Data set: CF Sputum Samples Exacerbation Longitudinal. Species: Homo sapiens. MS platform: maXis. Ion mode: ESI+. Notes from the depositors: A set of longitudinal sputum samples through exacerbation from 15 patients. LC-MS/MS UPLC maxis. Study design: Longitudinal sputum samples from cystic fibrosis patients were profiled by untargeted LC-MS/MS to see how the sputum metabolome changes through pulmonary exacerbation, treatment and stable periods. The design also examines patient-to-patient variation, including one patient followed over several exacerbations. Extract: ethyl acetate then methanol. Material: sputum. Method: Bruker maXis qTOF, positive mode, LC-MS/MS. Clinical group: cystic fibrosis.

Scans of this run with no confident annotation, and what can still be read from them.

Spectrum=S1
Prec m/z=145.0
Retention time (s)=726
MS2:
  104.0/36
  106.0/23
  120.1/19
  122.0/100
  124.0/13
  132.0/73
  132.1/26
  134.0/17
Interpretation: Reads as chromium adduct ion (CrC2H7NO3+).

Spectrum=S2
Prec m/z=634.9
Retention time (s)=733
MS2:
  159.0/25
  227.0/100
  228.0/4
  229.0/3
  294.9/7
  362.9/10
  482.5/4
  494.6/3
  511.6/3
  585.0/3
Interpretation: Reads as inorganic or metal-containing ion.

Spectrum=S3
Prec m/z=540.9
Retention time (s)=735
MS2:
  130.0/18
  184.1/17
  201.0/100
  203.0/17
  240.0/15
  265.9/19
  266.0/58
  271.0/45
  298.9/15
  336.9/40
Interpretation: Reads as inorganic or metal-containing ion.

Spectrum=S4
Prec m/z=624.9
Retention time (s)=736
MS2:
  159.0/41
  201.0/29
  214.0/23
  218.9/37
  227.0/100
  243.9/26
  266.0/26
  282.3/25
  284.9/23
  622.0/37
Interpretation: Reads as inorganic or metal-containing ion.

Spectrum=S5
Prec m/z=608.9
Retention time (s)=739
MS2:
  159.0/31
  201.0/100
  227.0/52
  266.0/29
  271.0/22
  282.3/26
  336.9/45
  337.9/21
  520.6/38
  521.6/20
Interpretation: Reads as inorganic or metal-containing ion.

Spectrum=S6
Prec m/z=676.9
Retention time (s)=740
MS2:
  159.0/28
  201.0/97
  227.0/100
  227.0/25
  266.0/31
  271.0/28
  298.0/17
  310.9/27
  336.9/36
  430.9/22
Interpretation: Reads as inorganic or metal-containing ion.

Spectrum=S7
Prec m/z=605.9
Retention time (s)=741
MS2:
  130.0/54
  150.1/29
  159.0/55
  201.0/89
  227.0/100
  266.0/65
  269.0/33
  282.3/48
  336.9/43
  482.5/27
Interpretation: Reads as inorganic or metal-containing ion.

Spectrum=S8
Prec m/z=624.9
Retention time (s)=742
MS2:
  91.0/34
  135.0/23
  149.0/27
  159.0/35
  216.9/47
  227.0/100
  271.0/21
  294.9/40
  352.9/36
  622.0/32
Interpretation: Reads as inorganic or metal-containing ion.

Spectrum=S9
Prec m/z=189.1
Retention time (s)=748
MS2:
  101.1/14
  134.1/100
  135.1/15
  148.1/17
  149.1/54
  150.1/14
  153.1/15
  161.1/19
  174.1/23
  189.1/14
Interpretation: The ion is C12H17N2+. This scan alone may not settle the call.

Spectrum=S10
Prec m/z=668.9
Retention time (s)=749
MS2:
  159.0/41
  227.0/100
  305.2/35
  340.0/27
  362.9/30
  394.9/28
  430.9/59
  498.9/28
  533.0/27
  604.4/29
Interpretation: Reads as inorganic or metal-containing ion.

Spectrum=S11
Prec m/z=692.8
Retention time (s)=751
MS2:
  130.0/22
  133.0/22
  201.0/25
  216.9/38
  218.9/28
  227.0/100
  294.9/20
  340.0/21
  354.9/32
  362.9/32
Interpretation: Reads as inorganic or metal-containing ion.

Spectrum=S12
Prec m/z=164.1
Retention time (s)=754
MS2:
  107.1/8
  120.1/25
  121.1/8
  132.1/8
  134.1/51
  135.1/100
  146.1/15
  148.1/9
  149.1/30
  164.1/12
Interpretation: Ion C11H18N+, likely [M+H]+ of C11H17N; structure open.

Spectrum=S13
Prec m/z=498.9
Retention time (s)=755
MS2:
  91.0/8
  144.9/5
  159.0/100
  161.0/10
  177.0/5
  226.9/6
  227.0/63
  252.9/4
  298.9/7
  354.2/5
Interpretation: Reads as inorganic or metal-containing ion. This scan alone may not settle the call.

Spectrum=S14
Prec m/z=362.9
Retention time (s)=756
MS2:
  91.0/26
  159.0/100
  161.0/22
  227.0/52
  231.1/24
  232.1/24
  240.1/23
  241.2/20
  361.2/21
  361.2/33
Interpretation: Reads as inorganic or metal-containing ion. This scan alone may not settle the call.

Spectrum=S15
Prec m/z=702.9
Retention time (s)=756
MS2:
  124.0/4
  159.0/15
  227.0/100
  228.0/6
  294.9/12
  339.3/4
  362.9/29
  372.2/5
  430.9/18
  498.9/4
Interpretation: Reads as salt cluster ion (C10O10F15Na6+).

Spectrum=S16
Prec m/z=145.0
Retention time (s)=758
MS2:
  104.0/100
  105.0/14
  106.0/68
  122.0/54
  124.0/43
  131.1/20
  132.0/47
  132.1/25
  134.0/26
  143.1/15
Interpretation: Reads as inorganic or metal-containing ion.

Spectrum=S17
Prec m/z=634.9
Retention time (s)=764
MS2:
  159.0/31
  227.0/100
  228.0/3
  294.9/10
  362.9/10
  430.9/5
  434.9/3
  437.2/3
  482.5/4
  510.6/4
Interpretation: Reads as inorganic or metal-containing ion.

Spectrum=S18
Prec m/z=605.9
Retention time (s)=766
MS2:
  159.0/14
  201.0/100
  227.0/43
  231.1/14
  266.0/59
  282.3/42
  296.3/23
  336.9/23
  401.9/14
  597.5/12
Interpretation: Reads as inorganic or metal-containing ion.

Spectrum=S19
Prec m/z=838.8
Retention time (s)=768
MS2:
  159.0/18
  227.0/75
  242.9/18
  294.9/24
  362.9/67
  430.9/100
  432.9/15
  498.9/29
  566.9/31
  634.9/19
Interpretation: Reads as salt cluster ion (C12H12O24Na13+). This scan alone may not settle the call.

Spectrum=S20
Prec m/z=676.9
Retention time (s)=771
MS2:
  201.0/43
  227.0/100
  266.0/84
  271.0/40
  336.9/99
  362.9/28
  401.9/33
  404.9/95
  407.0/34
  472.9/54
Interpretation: Reads as inorganic or metal-containing ion.

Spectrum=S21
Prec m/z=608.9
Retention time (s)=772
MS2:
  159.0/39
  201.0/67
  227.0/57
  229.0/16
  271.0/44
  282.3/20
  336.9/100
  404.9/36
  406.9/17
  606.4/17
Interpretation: Reads as inorganic or metal-containing ion.

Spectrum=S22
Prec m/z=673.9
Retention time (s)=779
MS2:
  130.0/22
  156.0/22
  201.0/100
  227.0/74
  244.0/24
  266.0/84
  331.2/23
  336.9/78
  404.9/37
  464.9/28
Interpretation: Reads as inorganic or metal-containing ion.

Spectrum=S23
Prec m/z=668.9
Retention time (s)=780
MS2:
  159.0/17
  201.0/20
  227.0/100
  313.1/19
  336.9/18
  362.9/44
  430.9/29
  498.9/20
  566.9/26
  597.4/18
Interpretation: Reads as inorganic or metal-containing ion.

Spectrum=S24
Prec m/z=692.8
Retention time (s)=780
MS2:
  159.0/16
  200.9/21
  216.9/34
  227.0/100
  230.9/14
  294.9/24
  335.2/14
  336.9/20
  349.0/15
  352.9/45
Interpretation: Reads as inorganic or metal-containing ion.

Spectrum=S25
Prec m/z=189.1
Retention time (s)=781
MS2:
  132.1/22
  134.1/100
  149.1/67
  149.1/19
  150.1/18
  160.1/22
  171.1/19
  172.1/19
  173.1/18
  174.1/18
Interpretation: The ion is C12H17N2+. This scan alone may not settle the call.

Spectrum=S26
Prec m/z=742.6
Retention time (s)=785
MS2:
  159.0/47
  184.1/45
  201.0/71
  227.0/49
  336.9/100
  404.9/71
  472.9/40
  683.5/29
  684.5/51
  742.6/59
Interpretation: Tentative composition C42H81NO7P+. This ion alone may not settle the call.

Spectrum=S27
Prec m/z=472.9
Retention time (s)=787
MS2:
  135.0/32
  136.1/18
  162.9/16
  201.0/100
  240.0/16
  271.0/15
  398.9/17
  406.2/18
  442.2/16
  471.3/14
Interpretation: Reads as inorganic or metal-containing ion.

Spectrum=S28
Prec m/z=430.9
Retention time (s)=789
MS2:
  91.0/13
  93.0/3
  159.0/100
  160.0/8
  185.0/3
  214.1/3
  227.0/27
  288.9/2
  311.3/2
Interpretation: Reads as inorganic or metal-containing ion.

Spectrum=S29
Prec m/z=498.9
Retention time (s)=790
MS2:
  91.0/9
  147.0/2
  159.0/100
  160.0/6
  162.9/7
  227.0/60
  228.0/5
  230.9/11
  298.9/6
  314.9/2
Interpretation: Reads as inorganic or metal-containing ion.

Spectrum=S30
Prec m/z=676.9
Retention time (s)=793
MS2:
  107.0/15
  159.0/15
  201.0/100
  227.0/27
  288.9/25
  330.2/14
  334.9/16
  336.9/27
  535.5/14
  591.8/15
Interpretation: Reads as inorganic or metal-containing ion.

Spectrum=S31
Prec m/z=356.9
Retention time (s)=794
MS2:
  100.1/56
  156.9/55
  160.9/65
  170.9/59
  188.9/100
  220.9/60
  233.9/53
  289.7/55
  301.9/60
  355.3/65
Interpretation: Reads as inorganic or metal-containing ion.

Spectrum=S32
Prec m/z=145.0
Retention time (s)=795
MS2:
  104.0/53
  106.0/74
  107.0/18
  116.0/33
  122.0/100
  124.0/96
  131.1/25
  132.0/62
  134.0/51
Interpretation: Reads as inorganic or metal-containing ion.

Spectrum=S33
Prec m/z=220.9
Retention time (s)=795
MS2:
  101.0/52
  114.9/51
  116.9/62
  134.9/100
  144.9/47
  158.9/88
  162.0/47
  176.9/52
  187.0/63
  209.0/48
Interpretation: Reads as inorganic or metal-containing ion.

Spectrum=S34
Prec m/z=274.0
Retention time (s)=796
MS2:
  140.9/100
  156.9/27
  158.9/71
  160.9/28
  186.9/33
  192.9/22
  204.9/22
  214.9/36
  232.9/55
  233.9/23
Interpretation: Reads as inorganic or metal-containing ion.
